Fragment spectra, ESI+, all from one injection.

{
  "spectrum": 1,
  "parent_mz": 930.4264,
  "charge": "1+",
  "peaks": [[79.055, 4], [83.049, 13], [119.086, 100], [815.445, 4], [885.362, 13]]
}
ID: Low-mass fragments fit 119.086 C9H11+, 83.049 C5H7O+. tR 9.2 min.

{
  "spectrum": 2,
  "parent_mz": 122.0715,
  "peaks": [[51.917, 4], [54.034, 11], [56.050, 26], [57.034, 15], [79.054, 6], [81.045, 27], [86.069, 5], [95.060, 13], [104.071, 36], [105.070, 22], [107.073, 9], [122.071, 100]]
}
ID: Mass differences fit HCN to 95.060. Main product ions: 81.045 C4H5N2+, 56.050 C3H6N+. Ion formula probably C6H8N3+. tR 9.2 min.

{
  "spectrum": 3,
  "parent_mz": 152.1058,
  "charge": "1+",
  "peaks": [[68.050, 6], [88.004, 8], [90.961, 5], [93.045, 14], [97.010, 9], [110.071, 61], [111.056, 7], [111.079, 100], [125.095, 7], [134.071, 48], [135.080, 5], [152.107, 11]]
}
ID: Low-mass fragments fit 110.071 C5H8N3+, 93.045 C5H5N2+, 68.050 C4H6N+. tR 9.3 min.

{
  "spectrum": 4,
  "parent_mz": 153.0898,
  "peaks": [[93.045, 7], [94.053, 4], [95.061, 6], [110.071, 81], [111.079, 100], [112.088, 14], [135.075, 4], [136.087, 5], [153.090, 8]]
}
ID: Mass differences fit C2H2O to 111.079. Low-mass fragments fit 110.071 C5H8N3+, 95.061 C5H7N2+, 93.045 C5H5N2+. tR 9.3 min.

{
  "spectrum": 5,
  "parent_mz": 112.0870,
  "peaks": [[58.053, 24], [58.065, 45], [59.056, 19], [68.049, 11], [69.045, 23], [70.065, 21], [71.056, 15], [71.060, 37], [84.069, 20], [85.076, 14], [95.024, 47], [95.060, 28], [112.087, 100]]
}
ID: Mass differences fit NH3 to 95.060, HCN to 85.076. Fragment formulas: 95.060 C5H7N2+, 71.060 C3H7N2+, 69.045 C3H5N2+, 58.065 C3H8N+. Composition C5H10N3+; not identified further. Estimated probability 1.00. tR 9.3 min.

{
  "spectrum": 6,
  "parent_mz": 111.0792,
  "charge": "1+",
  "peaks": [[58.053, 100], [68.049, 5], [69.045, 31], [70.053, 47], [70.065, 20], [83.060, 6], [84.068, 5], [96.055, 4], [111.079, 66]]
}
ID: Low-mass fragments fit 83.060 C4H7N2+, 70.065 C4H8N+, 69.045 C3H5N2+. tR 9.5 min.

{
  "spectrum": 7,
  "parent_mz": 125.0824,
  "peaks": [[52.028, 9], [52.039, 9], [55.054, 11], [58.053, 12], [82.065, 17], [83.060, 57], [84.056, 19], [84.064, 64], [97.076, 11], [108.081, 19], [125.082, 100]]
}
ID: Low-mass fragments fit 108.081 C7H10N+, 84.056 C3H6N3+, 83.060 C4H7N2+. tR 9.6 min.

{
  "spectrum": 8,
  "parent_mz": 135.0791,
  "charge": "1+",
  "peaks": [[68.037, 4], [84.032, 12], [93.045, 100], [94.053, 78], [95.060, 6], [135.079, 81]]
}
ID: Low-mass fragments fit 95.060 C5H7N2+, 93.045 C5H5N2+. tR 9.6 min.

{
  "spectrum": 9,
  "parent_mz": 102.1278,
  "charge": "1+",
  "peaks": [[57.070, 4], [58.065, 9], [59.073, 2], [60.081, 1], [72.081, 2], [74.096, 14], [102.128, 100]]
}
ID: Mass differences fit C2H4 to 74.096, C2H7N to 57.070. Peaks explained: 74.096 C4H12N+, 72.081 C4H10N+, 58.065 C3H8N+, 57.070 C4H9+. Likely Triethylamine, CCN(CC)CC (C6H15N, [M+H]+). Class: Organonitrogen compounds. Estimated probability 0.77. tR 9.6 min.
Possible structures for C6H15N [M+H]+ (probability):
- Triethylamine, CCN(CC)CC: 77%
- not listed: 23%

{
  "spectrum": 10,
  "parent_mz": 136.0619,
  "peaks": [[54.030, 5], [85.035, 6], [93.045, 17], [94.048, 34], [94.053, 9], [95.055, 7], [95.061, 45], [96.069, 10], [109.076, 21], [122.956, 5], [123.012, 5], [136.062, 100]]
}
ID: Composition C5H6N5+; not identified further. tR 9.7 min.

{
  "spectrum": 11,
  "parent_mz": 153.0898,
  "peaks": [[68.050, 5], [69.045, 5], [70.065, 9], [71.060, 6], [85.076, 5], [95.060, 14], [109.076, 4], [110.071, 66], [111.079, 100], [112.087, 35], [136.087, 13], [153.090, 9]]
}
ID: Mass differences fit C2H2O to 111.079. Low-mass fragments fit 112.087 C5H10N3+, 110.071 C5H8N3+, 95.060 C5H7N2+. tR 9.7 min.

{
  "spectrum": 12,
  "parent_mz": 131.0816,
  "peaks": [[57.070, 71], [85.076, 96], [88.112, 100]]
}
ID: Mass differences fit CH2O2 to 85.076. Main product ions: 85.076 C4H9N2+, 57.070 C4H9+. Likely formula C5H10N2O2 ([M+H]+, ion C5H11N2O2+). Estimated probability 0.87. tR 9.8 min.

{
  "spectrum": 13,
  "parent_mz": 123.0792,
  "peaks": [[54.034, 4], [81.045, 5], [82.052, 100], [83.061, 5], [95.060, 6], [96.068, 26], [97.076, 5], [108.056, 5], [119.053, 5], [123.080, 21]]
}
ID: Mass differences fit HCN to 96.068. Low-mass fragments fit 95.060 C5H7N2+, 83.061 C4H7N2+. tR 9.9 min.

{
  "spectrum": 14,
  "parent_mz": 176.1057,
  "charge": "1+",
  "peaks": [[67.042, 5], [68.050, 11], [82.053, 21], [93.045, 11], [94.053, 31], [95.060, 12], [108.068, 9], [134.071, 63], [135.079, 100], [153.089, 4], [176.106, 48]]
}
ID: Low-mass fragments fit 134.071 C7H8N3+, 68.050 C4H6N+. tR 9.9 min.

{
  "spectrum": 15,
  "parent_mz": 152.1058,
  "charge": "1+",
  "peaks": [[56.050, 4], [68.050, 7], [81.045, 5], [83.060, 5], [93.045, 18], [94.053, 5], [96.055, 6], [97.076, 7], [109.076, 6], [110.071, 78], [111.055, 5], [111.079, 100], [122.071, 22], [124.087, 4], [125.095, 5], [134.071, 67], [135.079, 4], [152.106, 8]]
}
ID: Low-mass fragments fit 122.071 C6H8N3+, 110.071 C5H8N3+, 93.045 C5H5N2+. tR 9.9 min.

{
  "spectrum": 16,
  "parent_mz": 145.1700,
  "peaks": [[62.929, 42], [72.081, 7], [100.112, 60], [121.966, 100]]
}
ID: Mass differences fit C2H7N to 100.112. Fragment formulas: 100.112 C6H14N+, 72.081 C4H10N+. Likely formula C8H20N2 ([M+H]+, ion C8H21N2+). Much of the strong signal is not assigned to this ion. tR 9.9 min.

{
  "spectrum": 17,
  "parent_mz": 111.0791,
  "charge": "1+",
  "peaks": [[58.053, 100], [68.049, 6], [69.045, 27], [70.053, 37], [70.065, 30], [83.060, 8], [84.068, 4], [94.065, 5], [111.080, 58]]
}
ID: Low-mass fragments fit 83.060 C4H7N2+, 70.065 C4H8N+, 69.045 C3H5N2+. tR 10.0 min.

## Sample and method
Organism or sample type: Mus musculus
Instrument: Q Exactive
Sample: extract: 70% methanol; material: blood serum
Title: BAAT knockout mouse metabolome
Tags: Mouse, bile acid, BAAT
MassIVE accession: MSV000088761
